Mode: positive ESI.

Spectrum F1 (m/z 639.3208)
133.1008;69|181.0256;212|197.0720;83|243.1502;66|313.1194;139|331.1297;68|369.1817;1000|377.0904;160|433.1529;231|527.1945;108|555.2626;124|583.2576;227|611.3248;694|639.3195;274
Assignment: Precursor loses CO to 611.3248, C4H8 to 583.2576. Low-mass fragments fit 133.1008 C10H13+. Formula candidates: C33H53O8P2+ (score 0.47, explains 100%). RT 24.0 min.

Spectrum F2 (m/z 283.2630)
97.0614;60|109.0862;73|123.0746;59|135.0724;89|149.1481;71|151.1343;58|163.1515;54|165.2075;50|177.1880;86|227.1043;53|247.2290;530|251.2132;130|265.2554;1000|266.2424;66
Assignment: Ion formula probably C18H35O2+. RT 26.1 min.

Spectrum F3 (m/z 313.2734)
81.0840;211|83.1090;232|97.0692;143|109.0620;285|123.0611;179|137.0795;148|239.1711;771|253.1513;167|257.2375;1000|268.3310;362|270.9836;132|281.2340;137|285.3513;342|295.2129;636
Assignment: Ion formula C19H37O3+; adduct and structure open. This scan alone may not settle the call. Much of the strong signal is not assigned to this ion. RT 26.6 min.

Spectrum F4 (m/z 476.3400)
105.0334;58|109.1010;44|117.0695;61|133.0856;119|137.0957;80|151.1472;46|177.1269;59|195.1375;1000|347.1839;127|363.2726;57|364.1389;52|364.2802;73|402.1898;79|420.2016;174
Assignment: Formula candidates: C25H50NO5S+ (score 0.63, explains 74%). Under C25H50NO5S+: main product ions: 363.2726 C23H39OS+, 195.1375 C12H19O2+, 177.1269 C12H17O+, 151.1472 C11H19+, 137.0957 C9H13O+, 117.0695 C9H9+, 109.1010 C8H13+, 105.0334 C7H5O+. RT 24.1 min.

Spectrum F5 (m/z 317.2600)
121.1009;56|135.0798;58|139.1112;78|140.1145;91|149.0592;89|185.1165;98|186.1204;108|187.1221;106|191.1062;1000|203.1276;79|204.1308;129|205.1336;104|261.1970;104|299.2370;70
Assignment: Precursor loses C4H8 to 261.1970. Low-mass fragments fit 121.1009 C9H13+. RT 24.4 min.

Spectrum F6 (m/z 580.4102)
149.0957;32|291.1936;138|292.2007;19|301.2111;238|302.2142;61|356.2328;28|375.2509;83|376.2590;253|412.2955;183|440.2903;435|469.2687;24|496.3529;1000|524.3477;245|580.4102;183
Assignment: Ion formula probably C35H54N3O4+. RT 27.2 min.
Peak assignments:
- 301.2111 C15H29N2O4+
- 376.2590 C21H34N3O3+
- 412.2955 C25H38N3O2+
- 440.2903 C26H38N3O3+
- 496.3529 C30H46N3O3+ loss of C5H8O
- 524.3477 C31H46N3O4+ loss of C4H8
- 580.4102 precursor

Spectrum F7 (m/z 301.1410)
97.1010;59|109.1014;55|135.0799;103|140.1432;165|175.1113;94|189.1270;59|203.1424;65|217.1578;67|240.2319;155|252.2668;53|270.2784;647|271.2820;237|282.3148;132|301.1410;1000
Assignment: Ion formula probably C16H22NaO4+. Another ion of the same compound would help confirm this. RT 27.6 min.

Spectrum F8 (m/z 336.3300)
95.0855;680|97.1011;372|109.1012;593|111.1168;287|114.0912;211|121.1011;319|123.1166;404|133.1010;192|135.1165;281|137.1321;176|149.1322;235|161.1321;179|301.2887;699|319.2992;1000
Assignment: Low-mass fragments fit 135.1165 C10H15+, 133.1010 C10H13+, 123.1166 C9H15+, 121.1011 C9H13+, 114.0912 C6H12NO+, 111.1168 C8H15+, 109.1012 C8H13+, 97.1011 C7H13+, 95.0855 C7H11+. RT 26.7 min.

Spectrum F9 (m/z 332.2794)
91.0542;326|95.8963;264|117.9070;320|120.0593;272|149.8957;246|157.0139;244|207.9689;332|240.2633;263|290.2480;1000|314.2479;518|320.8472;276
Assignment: Ion formula probably C18H38NO4+. This scan alone may not settle the call. RT 24.1 min.

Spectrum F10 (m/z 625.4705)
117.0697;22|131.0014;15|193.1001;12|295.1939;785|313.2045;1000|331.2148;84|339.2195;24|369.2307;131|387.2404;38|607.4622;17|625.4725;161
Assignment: Formula candidates: C33H71O6P2+ (score 0.61, explains 100%). The first would be C33H70O6P2 as [M+H]+. Under C33H71O6P2+: assigned ions: 369.2307 C17H39O4P2+, 331.2148 C14H37O4P2+, 313.2045 C14H35O3P2+. RT 27.0 min.

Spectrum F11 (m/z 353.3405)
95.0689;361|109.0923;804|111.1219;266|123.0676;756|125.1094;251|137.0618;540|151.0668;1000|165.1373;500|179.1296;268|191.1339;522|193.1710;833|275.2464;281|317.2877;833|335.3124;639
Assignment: Ion formula C23H45O2+; adduct and structure open. This scan alone may not settle the call. Much of the strong signal is not assigned to this ion. RT 25.3 min.

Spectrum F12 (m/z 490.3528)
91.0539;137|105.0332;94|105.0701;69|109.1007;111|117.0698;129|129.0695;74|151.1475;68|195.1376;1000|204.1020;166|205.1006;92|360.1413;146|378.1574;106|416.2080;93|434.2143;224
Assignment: Ion formula probably C29H48NO5+. RT 26.0 min.
Peak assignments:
- 91.0539 C7H7+
- 105.0332 C7H5O+
- 105.0701 C8H9+
- 109.1007 C8H13+
- 117.0698 C9H9+
- 129.0695 C10H9+
- 151.1475 C11H19+
- 195.1376 C12H19O2+
- 204.1020 C12H14NO2+
- 205.1006 C16H13+

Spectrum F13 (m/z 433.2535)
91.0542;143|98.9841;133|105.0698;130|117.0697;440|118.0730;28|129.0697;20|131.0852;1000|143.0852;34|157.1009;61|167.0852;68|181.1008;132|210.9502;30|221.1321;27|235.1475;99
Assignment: Low-mass fragments fit 157.1009 C12H13+, 131.0852 C10H11+, 117.0697 C9H9+, 105.0698 C8H9+, 91.0542 C7H7+. Formula candidates: C20H37N2O8+ (score 0.33, explains 88%). RT 27.2 min.

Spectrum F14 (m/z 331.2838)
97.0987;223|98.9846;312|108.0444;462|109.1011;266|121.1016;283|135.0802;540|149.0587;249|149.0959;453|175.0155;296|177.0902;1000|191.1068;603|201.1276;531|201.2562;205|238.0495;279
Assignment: Ion formula probably C19H39O4+. RT 26.7 min.

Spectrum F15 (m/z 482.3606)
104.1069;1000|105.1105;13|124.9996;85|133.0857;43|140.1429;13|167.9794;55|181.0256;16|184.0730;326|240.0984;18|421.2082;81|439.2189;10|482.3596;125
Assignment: Likely the lipid LPC O-16:0 (C24H52NO6P, [M+H]+). RT 23.5 min.
Peak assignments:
- 104.1069 C5H14NO+
- 124.9996 C2H6O4P+
- 184.0730 C5H15NO4P+
- 482.3596 precursor

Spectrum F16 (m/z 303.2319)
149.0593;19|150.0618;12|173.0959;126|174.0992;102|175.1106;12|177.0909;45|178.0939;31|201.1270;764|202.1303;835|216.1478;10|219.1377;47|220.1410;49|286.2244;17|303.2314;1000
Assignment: Ion formula probably C20H31O2+. RT 24.2 min.

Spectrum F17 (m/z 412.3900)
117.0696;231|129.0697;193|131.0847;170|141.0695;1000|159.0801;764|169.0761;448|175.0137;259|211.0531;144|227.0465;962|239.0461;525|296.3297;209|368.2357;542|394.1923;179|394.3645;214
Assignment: Low-mass fragments fit 141.0695 C11H9+, 131.0847 C10H11+, 129.0697 C10H9+, 117.0696 C9H9+. RT 25.8 min.

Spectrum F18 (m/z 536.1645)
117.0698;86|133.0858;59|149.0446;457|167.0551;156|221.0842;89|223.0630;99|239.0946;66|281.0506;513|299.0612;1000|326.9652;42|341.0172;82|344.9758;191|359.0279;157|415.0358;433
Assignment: Low-mass fragments fit 133.0858 C6H13O3+, 117.0698 C9H9+. RT 25.7 min.

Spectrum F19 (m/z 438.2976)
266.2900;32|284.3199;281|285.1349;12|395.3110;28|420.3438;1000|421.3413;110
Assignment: Ion formula C21H45NO6P+; adduct and structure open. This scan alone may not settle the call. Much of the strong signal is not assigned to this ion. RT 23.6 min.

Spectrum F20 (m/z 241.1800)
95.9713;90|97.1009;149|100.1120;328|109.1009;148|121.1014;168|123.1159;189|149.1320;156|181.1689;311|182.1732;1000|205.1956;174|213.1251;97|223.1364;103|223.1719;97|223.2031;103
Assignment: Ion formula probably C14H25O3+. The call may need more than this one scan. RT 24.3 min.

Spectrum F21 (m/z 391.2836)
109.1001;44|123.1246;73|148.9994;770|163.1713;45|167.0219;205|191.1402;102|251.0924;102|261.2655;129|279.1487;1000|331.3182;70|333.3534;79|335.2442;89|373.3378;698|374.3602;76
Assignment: Ion formula C24H39O4+; adduct and structure open. This scan alone may not settle the call. Much of the strong signal is not assigned to this ion. RT 24.4 min.

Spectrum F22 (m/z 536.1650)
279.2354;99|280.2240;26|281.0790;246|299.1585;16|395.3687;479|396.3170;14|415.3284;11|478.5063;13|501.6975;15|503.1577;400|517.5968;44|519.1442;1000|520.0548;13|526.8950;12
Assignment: Likely siloxane background ion. This scan alone may not settle the call. RT 26.8 min.

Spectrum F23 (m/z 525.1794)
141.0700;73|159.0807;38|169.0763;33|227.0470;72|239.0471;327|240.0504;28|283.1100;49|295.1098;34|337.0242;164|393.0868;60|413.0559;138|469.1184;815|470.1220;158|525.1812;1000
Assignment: C25H35O8P2+; most likely C25H34O8P2 as [M+H]+. No structure assigned. RT 25.3 min.
Possible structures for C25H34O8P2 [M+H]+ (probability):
- CC(C)(C)c1ccc(OP2(=O)OCC3(CO2)COP(=O)(Oc2ccc(C(C)(C)C)cc2)OC3)cc1 (in silico) 12%
- CC(C)(C)c1ccccc1OP1(=O)OCC2(CO1)COP(=O)(Oc1ccccc1C(C)(C)C)OC2 (in silico) 5%
- not listed 83%
Peak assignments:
- 141.0700 C11H9+
- 159.0807 C11H11O+
- 227.0470 C10H12O4P+
- 239.0471 C11H12O4P+
- 337.0242 C11H15O8P2+
- 413.0559 C17H19O8P2+
- 469.1184 C21H27O8P2+ loss of C4H8
- 525.1812 precursor

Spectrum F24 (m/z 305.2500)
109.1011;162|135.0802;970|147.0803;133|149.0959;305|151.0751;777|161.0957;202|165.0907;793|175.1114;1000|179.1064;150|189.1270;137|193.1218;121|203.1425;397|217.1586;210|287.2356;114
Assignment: Unknown. RT 27.0 min.

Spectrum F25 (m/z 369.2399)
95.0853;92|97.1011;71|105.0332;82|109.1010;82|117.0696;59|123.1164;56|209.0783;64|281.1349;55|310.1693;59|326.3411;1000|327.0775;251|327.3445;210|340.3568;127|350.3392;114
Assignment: Low-mass fragments fit 123.1164 C9H15+, 117.0696 C9H9+, 109.1010 C8H13+, 97.1011 C7H13+, 95.0853 C7H11+. RT 26.9 min.

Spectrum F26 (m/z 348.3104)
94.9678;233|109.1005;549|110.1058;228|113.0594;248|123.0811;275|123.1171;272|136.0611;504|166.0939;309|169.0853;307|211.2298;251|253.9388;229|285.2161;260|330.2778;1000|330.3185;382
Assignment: Ion formula probably C19H42NO4+. RT 26.8 min.
Peak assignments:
- 109.1005 C8H13+
- 113.0594 C6H9O2+
- 123.0811 C8H11O+
- 123.1171 C9H15+
- 136.0611 C4H10NO4+

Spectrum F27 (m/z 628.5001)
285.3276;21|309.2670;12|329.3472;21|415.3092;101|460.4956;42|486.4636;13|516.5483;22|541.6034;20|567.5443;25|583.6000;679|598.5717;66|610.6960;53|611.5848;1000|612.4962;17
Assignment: Ion formula probably C32H70NO10+. This scan alone may not settle the call. Much of the strong signal is not assigned to this ion. RT 23.9 min.

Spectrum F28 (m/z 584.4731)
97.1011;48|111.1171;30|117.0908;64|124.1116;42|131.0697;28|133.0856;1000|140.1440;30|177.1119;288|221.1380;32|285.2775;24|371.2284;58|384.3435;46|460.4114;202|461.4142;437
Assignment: [M+NH4]+ of C30H62O9; a weak lead is CCCCCCCCCCCCCCOCCOCCOCCOCCOCCOCCOCCOCCO or something close to it. Likely class: Organooxygen compounds. RT 24.4 min.
Possible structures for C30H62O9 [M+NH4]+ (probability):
- CCCCCCCCCCCCCCOCCOCCOCCOCCOCCOCCOCCOCCO 68%
- not listed 32%
Peak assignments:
- 97.1011 C7H13+
- 117.0908 C6H13O2+
- 133.0856 C6H13O3+
- 177.1119 C8H17O4+
- 371.2284 C16H35O9+

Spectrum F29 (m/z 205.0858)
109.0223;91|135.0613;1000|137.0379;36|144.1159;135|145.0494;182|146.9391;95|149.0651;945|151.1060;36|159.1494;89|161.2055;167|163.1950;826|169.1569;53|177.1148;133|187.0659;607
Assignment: Ion formula probably C12H13O3+. This scan alone may not settle the call. Much of the strong signal is not assigned to this ion. RT 27.5 min.

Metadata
Source: Homo sapiens
Instrument: LTQ Orbitrap Velos
Time: 48 h
Treatment: mock infection
Method: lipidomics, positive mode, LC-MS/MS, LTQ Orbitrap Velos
Material: primary human airway epithelial cells
Extract: MPLEx chloroform/methanol, lipid phase
Data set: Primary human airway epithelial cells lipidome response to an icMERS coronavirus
